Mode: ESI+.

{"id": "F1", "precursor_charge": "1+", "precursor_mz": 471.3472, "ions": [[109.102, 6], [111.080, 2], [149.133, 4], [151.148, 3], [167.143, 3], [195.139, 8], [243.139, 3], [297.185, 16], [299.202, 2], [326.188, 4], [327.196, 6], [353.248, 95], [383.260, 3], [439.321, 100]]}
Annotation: Precursor loses CH4O to 439.321. Likely formula C30H46O4 ([M+H]+, ion C30H47O4+). Retention 11.8 min.

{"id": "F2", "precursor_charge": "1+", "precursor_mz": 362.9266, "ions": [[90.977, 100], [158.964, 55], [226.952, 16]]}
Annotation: Reads as salt cluster ion (C5H5O10Na6+). Retention 12.5 min.

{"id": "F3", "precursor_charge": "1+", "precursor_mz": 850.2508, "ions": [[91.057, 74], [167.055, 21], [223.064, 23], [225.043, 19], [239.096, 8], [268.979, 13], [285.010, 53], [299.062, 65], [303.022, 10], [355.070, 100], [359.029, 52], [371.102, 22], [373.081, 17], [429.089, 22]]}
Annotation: Reads as siloxane background ion. Retention 11.6 min.

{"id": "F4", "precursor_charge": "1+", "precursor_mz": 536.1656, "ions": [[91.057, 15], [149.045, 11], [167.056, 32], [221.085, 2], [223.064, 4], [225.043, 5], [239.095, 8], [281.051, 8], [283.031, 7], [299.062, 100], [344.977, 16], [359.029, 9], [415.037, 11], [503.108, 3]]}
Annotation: Reads as siloxane background ion. Retention 12.0 min.

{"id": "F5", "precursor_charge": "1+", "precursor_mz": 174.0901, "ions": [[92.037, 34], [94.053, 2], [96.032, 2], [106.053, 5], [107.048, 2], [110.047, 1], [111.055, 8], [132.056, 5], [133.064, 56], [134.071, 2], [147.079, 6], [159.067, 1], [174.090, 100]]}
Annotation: Precursor loses HCN to 147.079. Fragments with one fitting formula: 132.056 C7H6N3+. Retention 12.2 min.

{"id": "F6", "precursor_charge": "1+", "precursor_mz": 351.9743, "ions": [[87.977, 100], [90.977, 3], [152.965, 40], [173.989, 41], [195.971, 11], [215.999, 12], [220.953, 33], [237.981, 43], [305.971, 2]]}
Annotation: Reads as inorganic or metal-containing ion. Retention 12.7 min.

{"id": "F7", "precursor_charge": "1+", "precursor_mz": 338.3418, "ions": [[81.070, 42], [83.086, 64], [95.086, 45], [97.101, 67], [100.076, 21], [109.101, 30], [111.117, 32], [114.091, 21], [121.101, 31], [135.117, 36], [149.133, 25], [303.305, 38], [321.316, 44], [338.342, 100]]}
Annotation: Precursor loses NH3 to 321.316, H2O + NH3 to 303.305. Fragments: 321.316 C22H41O+, 97.101 C7H13+, 95.086 C7H11+, 83.086 C6H11+. Likely formula C22H43NO ([M+H]+, ion C22H44NO+). Retention 12.6 min.

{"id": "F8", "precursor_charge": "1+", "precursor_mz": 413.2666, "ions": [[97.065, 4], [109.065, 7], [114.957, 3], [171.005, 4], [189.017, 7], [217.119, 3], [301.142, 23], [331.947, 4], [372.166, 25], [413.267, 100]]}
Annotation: The ion is C24H38NaO4+. Retention 11.9 min.

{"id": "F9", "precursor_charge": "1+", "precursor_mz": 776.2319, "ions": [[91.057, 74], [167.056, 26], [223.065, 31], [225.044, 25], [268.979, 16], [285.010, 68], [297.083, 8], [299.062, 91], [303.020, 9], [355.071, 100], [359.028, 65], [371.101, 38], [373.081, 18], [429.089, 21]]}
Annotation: Reads as siloxane background ion. Retention 12.6 min.

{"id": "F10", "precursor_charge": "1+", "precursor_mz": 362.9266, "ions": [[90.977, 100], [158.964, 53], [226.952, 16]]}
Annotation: Reads as salt cluster ion (C5H5O10Na6+). Retention 12.9 min.

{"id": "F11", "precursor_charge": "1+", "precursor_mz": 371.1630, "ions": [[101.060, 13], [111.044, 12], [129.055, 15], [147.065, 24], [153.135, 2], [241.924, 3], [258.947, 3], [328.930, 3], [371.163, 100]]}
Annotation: Reads as siloxane background ion. A better scan would help confirm this. Retention 11.9 min.

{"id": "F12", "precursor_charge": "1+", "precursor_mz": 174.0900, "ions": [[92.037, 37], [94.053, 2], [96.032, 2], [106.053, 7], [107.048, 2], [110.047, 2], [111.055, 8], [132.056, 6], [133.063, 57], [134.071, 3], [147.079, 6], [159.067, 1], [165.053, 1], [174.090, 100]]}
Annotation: Precursor loses HCN to 147.079. Fragments with one fitting formula: 134.071 C7H8N3+, 132.056 C7H6N3+. Retention 11.5 min.

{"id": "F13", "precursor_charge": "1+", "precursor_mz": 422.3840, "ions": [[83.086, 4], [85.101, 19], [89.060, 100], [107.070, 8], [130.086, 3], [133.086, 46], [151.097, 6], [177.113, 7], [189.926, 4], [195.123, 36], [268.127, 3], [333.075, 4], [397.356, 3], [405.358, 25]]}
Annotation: Precursor loses NH3 to 405.358. [M+NH4]+ of C23H48O5; a weak lead is 2-[2-[2-(2-pentadecoxyethoxy)ethoxy]ethoxy]ethanol, CCCCCCCCCCCCCCCOCCOCCOCCOCCO or something close to it. Retention 11.6 min.
Structure candidates for C23H48O5 [M+NH4]+, most likely first: 0.51 2-[2-[2-(2-pentadecoxyethoxy)ethoxy]ethoxy]ethanol, CCCCCCCCCCCCCCCOCCOCCOCCOCCO | 0.49 something else

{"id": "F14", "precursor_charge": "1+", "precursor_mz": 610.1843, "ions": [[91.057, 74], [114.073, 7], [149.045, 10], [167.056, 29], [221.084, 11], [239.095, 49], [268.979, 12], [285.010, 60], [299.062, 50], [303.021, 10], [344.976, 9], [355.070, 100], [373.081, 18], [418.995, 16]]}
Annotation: Reads as siloxane background ion. Retention 12.0 min.

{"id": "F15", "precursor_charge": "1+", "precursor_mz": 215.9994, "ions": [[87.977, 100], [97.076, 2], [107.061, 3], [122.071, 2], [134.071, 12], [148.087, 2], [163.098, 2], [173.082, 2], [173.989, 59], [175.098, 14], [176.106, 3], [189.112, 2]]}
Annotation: Precursor loses C2H2O to 173.989. Retention 12.7 min.

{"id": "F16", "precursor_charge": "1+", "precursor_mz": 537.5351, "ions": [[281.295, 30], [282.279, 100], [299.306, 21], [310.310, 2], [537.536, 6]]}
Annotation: Likely N-[2-(hexadecanoylamino)ethyl]hexadecanamide, CCCCCCCCCCCCCCCC(=O)NCCNC(=O)CCCCCCCCCCCCCCC or a close isomer (C34H68N2O2, [M+H]+). Retention 11.6 min.
Structure candidates for C34H68N2O2 [M+H]+, most likely first: 0.73 N-[2-(hexadecanoylamino)ethyl]hexadecanamide, CCCCCCCCCCCCCCCC(=O)NCCNC(=O)CCCCCCCCCCCCCCC | 0.04 2-hexyl-N-[2-(2-hexyldecanoylamino)ethyl]decanamide, CCCCCCCCC(CCCCCC)C(=O)NCCNC(=O)C(CCCCCC)CCCCCCCC | 0.23 something else

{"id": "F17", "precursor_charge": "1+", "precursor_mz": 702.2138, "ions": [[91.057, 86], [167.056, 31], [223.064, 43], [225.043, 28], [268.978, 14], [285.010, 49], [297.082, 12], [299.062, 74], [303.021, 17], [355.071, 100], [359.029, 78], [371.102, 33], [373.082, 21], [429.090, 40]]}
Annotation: Reads as siloxane background ion. Retention 12.0 min.

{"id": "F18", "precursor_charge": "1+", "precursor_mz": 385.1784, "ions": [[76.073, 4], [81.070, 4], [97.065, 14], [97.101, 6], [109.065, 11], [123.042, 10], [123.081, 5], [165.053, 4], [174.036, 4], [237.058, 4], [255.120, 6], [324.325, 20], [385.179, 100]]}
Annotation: Fragments with one fitting formula: 123.081 C8H11O+, 109.065 C7H9O+, 97.101 C7H13+, 97.065 C6H9O+, 81.070 C6H9+. Retention 12.4 min.

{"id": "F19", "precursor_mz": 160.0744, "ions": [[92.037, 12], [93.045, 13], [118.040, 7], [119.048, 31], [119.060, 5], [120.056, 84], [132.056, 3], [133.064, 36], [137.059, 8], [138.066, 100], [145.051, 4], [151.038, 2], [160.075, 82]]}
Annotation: Precursor loses HCN to 133.064. Fragments with one fitting formula: 120.056 C6H6N3+, 118.040 C6H4N3+, 93.045 C5H5N2+. Retention 11.6 min.

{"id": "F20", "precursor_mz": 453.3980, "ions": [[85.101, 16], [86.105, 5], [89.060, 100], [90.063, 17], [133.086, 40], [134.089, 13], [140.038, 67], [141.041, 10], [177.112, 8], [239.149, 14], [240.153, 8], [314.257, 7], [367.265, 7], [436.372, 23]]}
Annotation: Precursor loses NH3 to 436.372. [M+NH4]+ of C24H50O6; a weak lead is CCCCCCCCCCCCCCOCCOCCOCCOCCOCCO or something close to it. What was isolated is the M+1 isotope of that ion. Retention 11.4 min.

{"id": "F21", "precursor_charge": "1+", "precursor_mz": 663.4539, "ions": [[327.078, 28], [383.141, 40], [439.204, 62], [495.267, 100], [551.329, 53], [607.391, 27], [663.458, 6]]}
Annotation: Precursor loses C4H8 to 607.391. [M+H]+ of C42H63O4P, probably Tris(2,4-di-tert-butylphenyl)phosphate, CC(C)(C)c1ccc(OP(=O)(Oc2ccc(C(C)(C)C)cc2C(C)(C)C)Oc2ccc(C(C)(C)C)cc2C(C)(C)C)c(C(C)(C)C)c1. Retention 13.0 min.
Structure candidates for C42H63O4P [M+H]+, most likely first: 0.77 Tris(2,4-di-tert-butylphenyl)phosphate, CC(C)(C)c1ccc(OP(=O)(Oc2ccc(C(C)(C)C)cc2C(C)(C)C)Oc2ccc(C(C)(C)C)cc2C(C)(C)C)c(C(C)(C)C)c1 | 0.04 tris(3,5-ditert-butylphenyl) phosphate, CC(C)(C)c1cc(OP(=O)(Oc2cc(C(C)(C)C)cc(C(C)(C)C)c2)Oc2cc(C(C)(C)C)cc(C(C)(C)C)c2)cc(C(C)(C)C)c1 | 0.19 something else

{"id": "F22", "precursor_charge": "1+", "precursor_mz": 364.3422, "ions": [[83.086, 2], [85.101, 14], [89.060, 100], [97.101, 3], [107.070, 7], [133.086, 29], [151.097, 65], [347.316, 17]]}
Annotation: Precursor loses NH3 to 347.316. Peaks explained: 347.316 C20H43O4+, 151.097 C6H15O4+, 107.070 C4H11O3+, 85.101 C6H13+. [M+NH4]+ of C20H42O4; a weak lead is 2-[2-(2-tetradecoxyethoxy)ethoxy]ethanol, CCCCCCCCCCCCCCOCCOCCOCCO or something close to it. Retention 11.4 min.
Structure candidates for C20H42O4 [M+NH4]+, most likely first: 0.61 2-[2-(2-tetradecoxyethoxy)ethoxy]ethanol, CCCCCCCCCCCCCCOCCOCCOCCO | 0.39 something else

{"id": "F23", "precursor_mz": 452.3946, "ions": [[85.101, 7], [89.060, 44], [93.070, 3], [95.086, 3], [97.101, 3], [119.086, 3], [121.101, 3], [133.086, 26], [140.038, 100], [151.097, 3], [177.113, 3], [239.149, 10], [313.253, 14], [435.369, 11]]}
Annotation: Precursor loses NH3 to 435.369. Fragments: 435.369 C24H51O6+, 239.149 C10H23O6+, 85.101 C6H13+. Likely formula C24H50O6 ([M+NH4]+, ion C24H54NO6+). Some main peaks are unassigned, so the spectrum may be mixed. Retention 11.4 min.

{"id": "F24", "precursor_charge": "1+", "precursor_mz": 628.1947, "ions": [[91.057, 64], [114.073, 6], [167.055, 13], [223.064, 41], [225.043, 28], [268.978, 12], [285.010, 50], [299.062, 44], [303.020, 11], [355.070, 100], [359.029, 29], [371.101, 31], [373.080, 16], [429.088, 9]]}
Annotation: Reads as siloxane background ion. Retention 11.5 min.

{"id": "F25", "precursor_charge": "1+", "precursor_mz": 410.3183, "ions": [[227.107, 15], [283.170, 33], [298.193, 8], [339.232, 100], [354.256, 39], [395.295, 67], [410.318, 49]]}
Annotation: Precursor loses C4H8 to 354.256. Candidate ion formulas, none certain: C24H45NO2P+ (97% of fragment height). Retention 11.9 min.

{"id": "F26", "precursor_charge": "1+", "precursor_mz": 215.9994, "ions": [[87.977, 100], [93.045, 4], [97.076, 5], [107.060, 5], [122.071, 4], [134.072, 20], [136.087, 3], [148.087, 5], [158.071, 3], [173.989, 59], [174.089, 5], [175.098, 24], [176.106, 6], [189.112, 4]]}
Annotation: Precursor loses C2H2O to 173.989. Retention 12.1 min.

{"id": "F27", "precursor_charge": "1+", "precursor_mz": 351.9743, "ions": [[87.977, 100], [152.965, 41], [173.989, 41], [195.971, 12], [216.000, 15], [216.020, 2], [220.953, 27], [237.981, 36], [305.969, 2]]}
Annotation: Reads as inorganic or metal-containing ion. Retention 12.2 min.

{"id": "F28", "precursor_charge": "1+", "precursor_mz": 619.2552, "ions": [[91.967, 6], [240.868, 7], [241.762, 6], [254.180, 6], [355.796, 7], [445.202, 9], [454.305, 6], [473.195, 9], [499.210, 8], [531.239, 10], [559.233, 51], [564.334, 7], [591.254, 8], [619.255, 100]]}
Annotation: Precursor loses C2H4O2 to 559.233. Likely formula C36H34N4O6 ([M+H]+, ion C36H35N4O6+). A better scan would help confirm this. Retention 11.4 min.

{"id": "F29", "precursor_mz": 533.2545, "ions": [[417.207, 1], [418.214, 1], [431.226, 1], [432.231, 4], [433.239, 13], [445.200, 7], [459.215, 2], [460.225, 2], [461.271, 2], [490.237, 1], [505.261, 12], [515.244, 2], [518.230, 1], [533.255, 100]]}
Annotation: Precursor loses H2O to 515.244. Likely formula C33H32N4O3 ([M+H]+, ion C33H33N4O3+). Class: Tetrapyrroles and derivatives. A better scan would help confirm this. Retention 11.6 min.

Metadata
Source given for the study: environmental samples
Acquired on: Q Exactive
Preparation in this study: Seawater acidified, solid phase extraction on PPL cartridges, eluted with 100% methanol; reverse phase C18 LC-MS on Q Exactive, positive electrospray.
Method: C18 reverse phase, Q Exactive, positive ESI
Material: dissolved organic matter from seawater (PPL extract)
Extract: solid phase extraction (PPL), methanol
Project: Lab ETNP 2017 and 2018
MassIVE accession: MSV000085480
